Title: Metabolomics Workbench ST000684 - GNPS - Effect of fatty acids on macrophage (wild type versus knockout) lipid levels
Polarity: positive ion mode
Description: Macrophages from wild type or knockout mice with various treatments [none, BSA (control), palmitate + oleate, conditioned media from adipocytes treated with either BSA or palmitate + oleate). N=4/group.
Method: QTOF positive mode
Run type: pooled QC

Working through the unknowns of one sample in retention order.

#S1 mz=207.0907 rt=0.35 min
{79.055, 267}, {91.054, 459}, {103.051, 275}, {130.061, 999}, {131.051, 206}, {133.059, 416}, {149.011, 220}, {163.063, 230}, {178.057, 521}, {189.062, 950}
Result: Low-mass fragments fit 79.055 C6H7+. No formula scored well. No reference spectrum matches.

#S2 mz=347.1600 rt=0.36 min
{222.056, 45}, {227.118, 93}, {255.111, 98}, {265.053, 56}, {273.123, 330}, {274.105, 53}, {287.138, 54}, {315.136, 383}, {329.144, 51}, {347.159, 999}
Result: Precursor loses C2H4O2 to 287.138. No formula scored well. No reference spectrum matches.

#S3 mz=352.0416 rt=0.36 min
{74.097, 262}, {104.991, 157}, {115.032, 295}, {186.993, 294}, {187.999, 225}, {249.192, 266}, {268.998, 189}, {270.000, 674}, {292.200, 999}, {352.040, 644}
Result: Ion formula C14H14N3O4S2+; adduct and structure open.

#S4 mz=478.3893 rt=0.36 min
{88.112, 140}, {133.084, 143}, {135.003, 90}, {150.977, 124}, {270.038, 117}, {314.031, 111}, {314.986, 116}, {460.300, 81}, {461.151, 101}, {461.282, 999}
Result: Low-mass fragments fit 88.112 C5H14N+. No formula scored well. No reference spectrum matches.

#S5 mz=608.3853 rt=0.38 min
{89.061, 21}, {133.085, 48} (C6H13O3+), {177.110, 33}, {221.138, 11} (C10H21O5+), {265.161, 9}, {292.028, 10}, {547.329, 12} (C24H51O13+ (loss of C2H7NO)), {548.276, 18}, {591.359, 261} (C26H55O14+ (loss of NH3)), {608.385, 999} (C26H58NO14+ (precursor))
Result: [M+NH4]+ of C26H54O14; best candidate, uncertain: HO-PEG13-OH, OCCOCCOCCOCCOCCOCCOCCOCCOCCOCCOCCOCCOCCO. Class: Organooxygen compounds. (p = 0.66).
Structure candidates for C26H54O14 [M+NH4]+, most likely first: 0.66 HO-PEG13-OH, OCCOCCOCCOCCOCCOCCOCCOCCOCCOCCOCCOCCOCCO; 0.34 none of these

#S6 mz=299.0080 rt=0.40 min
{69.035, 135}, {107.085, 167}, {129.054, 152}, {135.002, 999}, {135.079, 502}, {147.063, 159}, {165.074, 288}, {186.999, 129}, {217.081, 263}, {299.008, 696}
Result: No formula scored well. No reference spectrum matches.

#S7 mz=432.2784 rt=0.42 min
{89.061, 71}, {133.086, 113} (C6H13O3+ (piece *CCOCCOCCO)), {154.118, 21}, {177.114, 52}, {327.203, 26}, {371.230, 20}, {397.227, 19}, {414.299, 65}, {415.254, 726} (C18H39O10+ (loss of NH3)), {432.282, 999} (C18H42NO10+ (precursor))
Result: Likely Nonaethylene glycol, OCCOCCOCCOCCOCCOCCOCCOCCOCCO (C18H38O10, [M+NH4]+). Class: Organooxygen compounds. (p = 0.84).
Structure candidates for C18H38O10 [M+NH4]+, most likely first: 0.84 Nonaethylene glycol, OCCOCCOCCOCCOCCOCCOCCOCCOCCO; 0.16 none of these

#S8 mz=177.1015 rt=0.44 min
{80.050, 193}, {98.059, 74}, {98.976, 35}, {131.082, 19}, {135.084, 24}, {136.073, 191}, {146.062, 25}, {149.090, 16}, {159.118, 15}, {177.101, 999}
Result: Best ion formula, uncertain: C10H13N2O+. The call may need more than this one scan.

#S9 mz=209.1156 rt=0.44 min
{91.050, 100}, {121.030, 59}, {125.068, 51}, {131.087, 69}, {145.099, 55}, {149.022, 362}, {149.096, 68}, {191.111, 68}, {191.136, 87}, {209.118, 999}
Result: Precursor loses CH2O2 + H2O to 145.099. No formula scored well. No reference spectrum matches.

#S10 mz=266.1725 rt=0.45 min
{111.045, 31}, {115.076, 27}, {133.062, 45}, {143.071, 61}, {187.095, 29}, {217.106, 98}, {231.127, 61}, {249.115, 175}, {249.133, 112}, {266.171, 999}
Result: Low-mass fragments fit 115.076 C6H11O2+. No formula scored well. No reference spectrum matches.

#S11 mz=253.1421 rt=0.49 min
{91.055, 75} (C7H7+ (loss of C7H14O4)), {105.072, 75}, {107.086, 252} (C8H11+ (loss of C6H10O4)), {119.085, 174} (C9H11+ (loss of C5H10O4)), {133.064, 116} (C9H9O+ (loss of C5H12O3)), {135.080, 501} (C9H11O+ (loss of C5H10O3)), {193.125, 82}, {235.130, 72}, {235.171, 124}, {253.141, 999} (C14H21O4+ (precursor))
Result: C14H21O4+; most likely C14H20O4 as [M+H]+. No structure assigned. Class: Benzene and substituted derivatives. (p = 0.88).
Structure candidates for C14H20O4 [M+H]+, most likely first: 0.40 Cc1ccc(C2OCC(CO)(CO)CO2)cc1C; 0.60 none of these

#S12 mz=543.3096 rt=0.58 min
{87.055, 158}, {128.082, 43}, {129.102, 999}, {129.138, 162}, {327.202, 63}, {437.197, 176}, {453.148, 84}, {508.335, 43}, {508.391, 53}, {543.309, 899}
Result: Low-mass fragments fit 129.138 C7H17N2+, 87.055 C3H7N2O+. No formula scored well. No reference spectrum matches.

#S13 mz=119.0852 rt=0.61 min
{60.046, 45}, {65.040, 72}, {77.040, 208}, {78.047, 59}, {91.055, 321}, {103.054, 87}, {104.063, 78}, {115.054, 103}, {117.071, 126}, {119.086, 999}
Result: Best ion formula, uncertain: C9H11+. May be an in-source fragment.

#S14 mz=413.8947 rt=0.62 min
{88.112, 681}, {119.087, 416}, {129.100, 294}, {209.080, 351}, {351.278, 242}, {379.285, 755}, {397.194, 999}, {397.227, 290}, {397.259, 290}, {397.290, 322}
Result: Low-mass fragments fit 88.112 C5H14N+. No formula scored well. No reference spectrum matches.

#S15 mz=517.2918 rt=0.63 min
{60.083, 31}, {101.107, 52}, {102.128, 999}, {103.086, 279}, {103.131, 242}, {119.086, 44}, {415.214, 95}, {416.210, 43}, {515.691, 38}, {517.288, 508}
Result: Low-mass fragments fit 103.086 C4H11N2O+, 102.128 C6H16N+, 101.107 C5H13N2+. Ranked ion formulas (unconfirmed): C28H41N2O7+, score 0.14. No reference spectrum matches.

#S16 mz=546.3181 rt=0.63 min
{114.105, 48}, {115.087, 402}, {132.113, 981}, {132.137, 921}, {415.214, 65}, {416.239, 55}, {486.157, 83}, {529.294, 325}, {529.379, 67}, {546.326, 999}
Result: Low-mass fragments fit 132.137 C7H18NO+, 132.113 C5H14N3O+, 115.087 C5H11N2O+. No formula scored well. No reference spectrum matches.

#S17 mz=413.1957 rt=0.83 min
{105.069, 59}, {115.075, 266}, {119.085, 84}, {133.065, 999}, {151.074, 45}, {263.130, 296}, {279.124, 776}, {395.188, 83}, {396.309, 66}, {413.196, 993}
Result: Low-mass fragments fit 119.085 C9H11+, 105.069 C8H9+. Ranked ion formulas (unconfirmed): C16H33N2O8S+, score 0.15. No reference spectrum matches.

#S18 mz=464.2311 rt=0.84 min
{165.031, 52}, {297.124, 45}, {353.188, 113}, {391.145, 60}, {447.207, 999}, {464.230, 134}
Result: Ranked ion formulas (unconfirmed): C30H30N3O2+, score 0.23. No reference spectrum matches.

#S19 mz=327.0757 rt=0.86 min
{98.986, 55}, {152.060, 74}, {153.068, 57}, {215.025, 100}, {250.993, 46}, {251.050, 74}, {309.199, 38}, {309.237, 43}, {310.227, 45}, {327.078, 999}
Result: No formula scored well. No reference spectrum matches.

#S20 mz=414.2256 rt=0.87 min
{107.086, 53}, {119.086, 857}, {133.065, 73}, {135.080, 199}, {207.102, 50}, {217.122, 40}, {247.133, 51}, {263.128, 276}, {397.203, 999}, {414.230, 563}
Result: Low-mass fragments fit 135.080 C9H11O+, 119.086 C9H11+, 107.086 C8H11+. No formula scored well. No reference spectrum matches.

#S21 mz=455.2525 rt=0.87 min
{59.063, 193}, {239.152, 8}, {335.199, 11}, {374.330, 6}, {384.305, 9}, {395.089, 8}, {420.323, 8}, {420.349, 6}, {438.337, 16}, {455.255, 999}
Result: Best ion formula, uncertain: C26H35N2O5+. Another ion of the same compound would help confirm this.

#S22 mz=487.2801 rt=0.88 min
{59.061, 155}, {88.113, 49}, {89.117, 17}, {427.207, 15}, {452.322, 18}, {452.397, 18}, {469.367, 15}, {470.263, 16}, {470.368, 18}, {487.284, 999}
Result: No formula scored well. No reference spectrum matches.

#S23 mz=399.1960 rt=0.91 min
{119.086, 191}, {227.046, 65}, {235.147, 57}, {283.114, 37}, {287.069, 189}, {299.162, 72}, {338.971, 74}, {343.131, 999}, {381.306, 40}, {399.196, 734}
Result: Precursor loses C4H8 to 343.131. Low-mass fragments fit 119.086 C9H11+. Ranked ion formulas (unconfirmed): C19H31N2O5S+, score 0.28. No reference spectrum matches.

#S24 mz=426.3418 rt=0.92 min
{88.112, 31}, {89.060, 60} (C4H9O2+), {133.084, 84}, {195.131, 32}, {223.165, 35}, {283.176, 241} (C12H27O7+ (loss of C9H21N)), {390.351, 79}, {408.321, 35}, {409.315, 673} (C21H45O7+ (loss of NH3)), {426.342, 999} (C21H48NO7+ (precursor))
Result: C21H48NO7+; most likely C21H44O7 as [M+NH4]+. No structure assigned. Class: Organooxygen compounds. (p = 0.87).
Structure candidates for C21H44O7 [M+NH4]+, most likely first: 0.45 CCCCCCCCCOCCOCCOCCOCCOCCOCCO; 0.55 none of these

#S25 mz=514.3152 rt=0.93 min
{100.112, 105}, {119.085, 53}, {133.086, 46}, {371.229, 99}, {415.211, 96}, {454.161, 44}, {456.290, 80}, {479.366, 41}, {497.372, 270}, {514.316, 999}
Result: Low-mass fragments fit 133.086 C6H13O3+, 119.085 C9H11+, 100.112 C6H14N+. No formula scored well. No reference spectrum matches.

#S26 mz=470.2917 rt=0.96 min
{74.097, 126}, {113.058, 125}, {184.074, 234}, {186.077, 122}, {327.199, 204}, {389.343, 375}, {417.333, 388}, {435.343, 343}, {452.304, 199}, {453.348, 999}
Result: Low-mass fragments fit 74.097 C4H12N+. No formula scored well. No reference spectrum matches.

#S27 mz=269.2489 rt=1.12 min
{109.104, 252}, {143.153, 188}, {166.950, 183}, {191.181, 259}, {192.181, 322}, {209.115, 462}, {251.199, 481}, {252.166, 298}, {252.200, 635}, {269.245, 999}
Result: No formula scored well. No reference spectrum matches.

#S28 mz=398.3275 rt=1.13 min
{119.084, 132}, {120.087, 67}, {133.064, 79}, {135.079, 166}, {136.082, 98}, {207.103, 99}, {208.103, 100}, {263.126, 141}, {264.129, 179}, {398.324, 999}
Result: Best ion formula, uncertain: C23H44NO4+.

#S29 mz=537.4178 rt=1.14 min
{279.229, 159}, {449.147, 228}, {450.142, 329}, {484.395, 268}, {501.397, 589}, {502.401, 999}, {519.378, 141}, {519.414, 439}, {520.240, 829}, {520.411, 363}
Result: Best ion formula, uncertain: C32H57O6+. This scan alone may not settle the call.

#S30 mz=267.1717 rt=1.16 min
{80.973, 57} (H2O3P+ (loss of C12H26O)), {98.984, 999} (H4O4P+ (loss of C12H24)), {133.068, 43}, {155.043, 255}, {164.955, 52}, {184.179, 59}, {211.109, 250} (C8H20O4P+ (loss of C4H8)), {249.187, 49}, {249.217, 37}, {267.172, 510} (C12H28O4P+ (precursor))
Result: [M+H]+ of C12H27O4P; best candidate, uncertain: Tributyl phosphate, CCCCOP(=O)(OCCCC)OCCCC. This scan alone may not settle the call. (p = 0.53).
Structure candidates for C12H27O4P [M+H]+, most likely first: 0.53 Tributyl phosphate, CCCCOP(=O)(OCCCC)OCCCC; 0.04 Triisobutyl phosphate, CC(C)COP(=O)(OCC(C)C)OCC(C)C; 0.43 none of these

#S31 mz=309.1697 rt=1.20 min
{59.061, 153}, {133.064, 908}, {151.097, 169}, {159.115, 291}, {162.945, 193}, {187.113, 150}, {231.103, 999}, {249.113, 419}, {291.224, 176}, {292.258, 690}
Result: Low-mass fragments fit 59.061 C2H7N2+. No formula scored well. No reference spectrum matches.

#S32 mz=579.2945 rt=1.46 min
{104.107, 40}, {184.071, 77}, {301.140, 999} (C16H22NaO4+), {460.247, 36}, {496.340, 119}, {502.303, 27}, {519.330, 190}, {520.347, 38}, {521.342, 555}, {562.273, 72}
Result: Ion formula C32H44NaO8+; adduct and structure open. This scan alone may not settle the call. (p = 0.93)

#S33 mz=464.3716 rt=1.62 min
{93.071, 100} (C7H9+), {163.145, 174}, {187.145, 96}, {205.159, 375} (C14H21O+), {223.168, 952} (C14H23O2+), {401.343, 223}, {411.328, 462} (C28H43O2+ (loss of 2 H2O + NH3)), {429.336, 577} (C28H45O3+ (loss of H2O + NH3)), {447.347, 999} (C28H47O4+ (loss of NH3)), {464.374, 983} (C28H50NO4+ (precursor))
Result: C28H50NO4+; most likely C28H46O4 as [M+NH4]+. No structure assigned. (p = 0.77)

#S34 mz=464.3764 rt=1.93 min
{163.146, 105}, {205.158, 127} (C14H21O+), {223.169, 590} (C14H23O2+), {391.172, 100}, {401.342, 120} (C27H45O2+ (loss of CH5NO2)), {411.326, 350} (C28H43O2+ (loss of 2 H2O + NH3)), {429.336, 445} (C28H45O3+ (loss of H2O + NH3)), {447.239, 233}, {447.346, 999} (C28H47O4+ (loss of NH3)), {464.374, 873} (C28H50NO4+ (precursor))
Result: Best ion formula, uncertain: C28H50NO4+. This scan alone may not settle the call. (p = 0.83)
